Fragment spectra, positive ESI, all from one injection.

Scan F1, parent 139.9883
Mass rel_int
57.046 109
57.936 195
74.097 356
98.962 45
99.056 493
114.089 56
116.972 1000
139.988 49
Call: Unknown. tR 412 s.

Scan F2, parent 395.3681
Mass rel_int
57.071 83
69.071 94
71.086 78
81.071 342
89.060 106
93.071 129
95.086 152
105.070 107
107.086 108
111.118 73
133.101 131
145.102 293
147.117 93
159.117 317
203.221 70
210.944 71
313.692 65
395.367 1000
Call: Likely formula C29H50O2 ([M+H-2H2O]+, ion C29H47+). tR 430 s.
Peaks:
m/z 57.071 C4H9+
m/z 69.071 C5H9+
m/z 71.086 C5H11+
m/z 81.071 C6H9+
m/z 93.071 C7H9+
m/z 95.086 C7H11+
m/z 105.070 C8H9+
m/z 107.086 C8H11+
m/z 111.118 C8H15+
m/z 133.101 C10H13+
m/z 145.102 C11H13+
m/z 147.117 C11H15+
m/z 159.117 C12H15+
m/z 395.367 precursor

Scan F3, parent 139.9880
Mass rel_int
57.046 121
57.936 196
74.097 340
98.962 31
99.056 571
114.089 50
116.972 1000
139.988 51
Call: Unassigned. tR 417 s.

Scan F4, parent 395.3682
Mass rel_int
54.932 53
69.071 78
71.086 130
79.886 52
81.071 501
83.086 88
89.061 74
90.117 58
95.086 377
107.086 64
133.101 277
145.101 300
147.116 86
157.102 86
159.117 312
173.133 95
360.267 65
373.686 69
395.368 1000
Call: Tentative formulas, best first: C29H47+ 0.72. Under C29H47+: fragment formulas: 173.133 C13H17+, 159.117 C12H15+, 157.102 C12H13+, 147.116 C11H15+, 145.101 C11H13+, 133.101 C10H13+, 107.086 C8H11+, 95.086 C7H11+, 83.086 C6H11+, 81.071 C6H9+, 71.086 C5H11+, 69.071 C5H9+. tR 418 s.

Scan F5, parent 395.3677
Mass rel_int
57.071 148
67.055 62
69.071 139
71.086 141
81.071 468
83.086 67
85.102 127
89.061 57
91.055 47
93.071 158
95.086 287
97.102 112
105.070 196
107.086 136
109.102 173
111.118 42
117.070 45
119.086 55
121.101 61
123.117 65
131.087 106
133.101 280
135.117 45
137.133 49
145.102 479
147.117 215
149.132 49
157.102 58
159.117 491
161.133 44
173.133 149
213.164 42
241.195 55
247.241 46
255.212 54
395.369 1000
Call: Likely formula C29H50O2 ([M+H-2H2O]+, ion C29H47+). Class: Steroids and steroid derivatives. tR 427 s.
Peaks:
m/z 57.071 C4H9+
m/z 67.055 C5H7+
m/z 69.071 C5H9+
m/z 71.086 C5H11+
m/z 81.071 C6H9+
m/z 83.086 C6H11+
m/z 85.102 C6H13+
m/z 91.055 C7H7+
m/z 93.071 C7H9+
m/z 95.086 C7H11+
m/z 97.102 C7H13+
m/z 105.070 C8H9+
m/z 107.086 C8H11+
m/z 109.102 C8H13+
m/z 111.118 C8H15+
m/z 117.070 C9H9+
m/z 119.086 C9H11+
m/z 121.101 C9H13+
m/z 123.117 C9H15+
m/z 131.087 C10H11+
m/z 133.101 C10H13+
m/z 135.117 C10H15+
m/z 137.133 C10H17+
m/z 145.102 C11H13+
m/z 147.117 C11H15+
m/z 149.132 C11H17+
m/z 157.102 C12H13+
m/z 159.117 C12H15+
m/z 161.133 C12H17+
m/z 173.133 C13H17+
m/z 213.164 C16H21+
m/z 241.195 C18H25+
m/z 255.212 C19H27+
m/z 395.369 precursor

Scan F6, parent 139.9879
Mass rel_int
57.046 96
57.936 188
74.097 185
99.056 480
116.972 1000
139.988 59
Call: Unknown. tR 410 s.

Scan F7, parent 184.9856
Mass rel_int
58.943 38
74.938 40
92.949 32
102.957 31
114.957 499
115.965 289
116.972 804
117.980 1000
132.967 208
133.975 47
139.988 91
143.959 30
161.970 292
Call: Likely inorganic or metal-containing ion. tR 423 s.

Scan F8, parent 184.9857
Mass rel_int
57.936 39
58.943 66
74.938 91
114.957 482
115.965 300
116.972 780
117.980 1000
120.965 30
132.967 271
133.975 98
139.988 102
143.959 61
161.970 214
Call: Likely inorganic or metal-containing ion. tR 419 s.

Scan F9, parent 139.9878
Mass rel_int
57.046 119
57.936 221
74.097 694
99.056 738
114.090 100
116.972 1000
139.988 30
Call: Unknown. tR 415 s.

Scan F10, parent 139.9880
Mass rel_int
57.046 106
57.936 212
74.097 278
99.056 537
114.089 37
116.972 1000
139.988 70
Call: Not annotated. tR 419 s.

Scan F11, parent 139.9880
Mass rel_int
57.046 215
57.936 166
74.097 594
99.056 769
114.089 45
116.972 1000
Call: Unassigned. tR 422 s.

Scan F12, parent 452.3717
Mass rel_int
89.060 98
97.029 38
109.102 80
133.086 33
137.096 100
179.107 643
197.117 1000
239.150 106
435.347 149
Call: Neutral losses: NH3 to 435.347. Tentative formulas, best first: C27H50NO4+ 0.59; C25H51NNaO4+ 0.08. Under C27H50NO4+: assigned ions: 435.347 C27H47O4+, 197.117 C11H17O3+, 179.107 C11H15O2+, 137.096 C9H13O+, 109.102 C8H13+. tR 429 s.

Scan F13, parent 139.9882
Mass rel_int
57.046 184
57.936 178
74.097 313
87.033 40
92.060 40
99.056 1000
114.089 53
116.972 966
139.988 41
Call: No confident match or formula. tR 429 s.

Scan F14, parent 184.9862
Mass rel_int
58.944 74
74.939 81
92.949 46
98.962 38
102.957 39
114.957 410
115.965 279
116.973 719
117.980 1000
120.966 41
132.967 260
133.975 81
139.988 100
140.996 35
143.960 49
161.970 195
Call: Likely inorganic or metal-containing ion. tR 412 s.

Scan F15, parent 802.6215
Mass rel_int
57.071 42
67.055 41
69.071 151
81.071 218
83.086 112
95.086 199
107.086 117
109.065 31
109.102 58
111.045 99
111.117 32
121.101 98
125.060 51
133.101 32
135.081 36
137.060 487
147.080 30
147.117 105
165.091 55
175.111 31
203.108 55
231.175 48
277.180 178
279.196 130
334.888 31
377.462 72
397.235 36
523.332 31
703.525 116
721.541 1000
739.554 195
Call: Small ions: 147.117 C11H15+, 125.060 C7H9O2+, 121.101 C9H13+, 111.045 C6H7O2+, 109.102 C8H13+, 107.086 C8H11+, 95.086 C7H11+, 83.086 C6H11+, 81.071 C6H9+, 69.071 C5H9+. tR 441 s.

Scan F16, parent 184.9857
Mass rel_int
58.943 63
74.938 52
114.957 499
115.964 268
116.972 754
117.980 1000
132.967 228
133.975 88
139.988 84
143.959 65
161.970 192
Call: Likely inorganic or metal-containing ion. tR 417 s.

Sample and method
Sample origin: Carissa bispinosa
Acquired on: Q Exactive
Run details: material: leaves; extract: ethyl acetate (100%); method: Q Exactive, reverse phase C18, ESI positive
Title: sdiv ecometabolomics toydataset
Keywords: ecometabolomics
